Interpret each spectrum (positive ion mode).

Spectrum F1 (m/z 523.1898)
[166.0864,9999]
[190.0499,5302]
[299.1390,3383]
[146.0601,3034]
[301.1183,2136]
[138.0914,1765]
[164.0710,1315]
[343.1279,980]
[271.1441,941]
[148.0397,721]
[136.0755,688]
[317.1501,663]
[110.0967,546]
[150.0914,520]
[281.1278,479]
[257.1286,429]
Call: By mass alone: 166.0864 C9H12NO2+, 138.0914 C8H12NO+, 136.0755 C8H10NO+. Tentative formulas, best first: C28H31N2O6S+ (93% of fragment height). Retention 2.1 min.

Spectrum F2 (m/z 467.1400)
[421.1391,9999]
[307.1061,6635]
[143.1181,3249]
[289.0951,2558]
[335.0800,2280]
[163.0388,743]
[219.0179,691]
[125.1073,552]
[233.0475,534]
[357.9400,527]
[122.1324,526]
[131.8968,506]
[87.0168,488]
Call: Likely metal adduct ion. Retention 2.0 min.

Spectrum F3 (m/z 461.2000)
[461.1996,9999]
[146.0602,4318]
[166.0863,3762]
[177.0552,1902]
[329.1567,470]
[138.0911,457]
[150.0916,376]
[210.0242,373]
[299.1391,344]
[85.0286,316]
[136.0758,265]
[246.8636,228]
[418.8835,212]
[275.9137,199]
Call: Losses from the precursor: C5H8O4 to 329.1567. Composition C19H34NaO11+; not identified further. Another ion of the same compound would help confirm this. Retention 2.1 min.

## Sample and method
Organism: Cucumis melo
Mass spectrometer: q-exactive
Treatment: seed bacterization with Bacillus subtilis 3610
Time: 45 days plant
Material: leaf
Project: Bacterized plants 2 - control and 3610
Keywords: Bacillus, melon
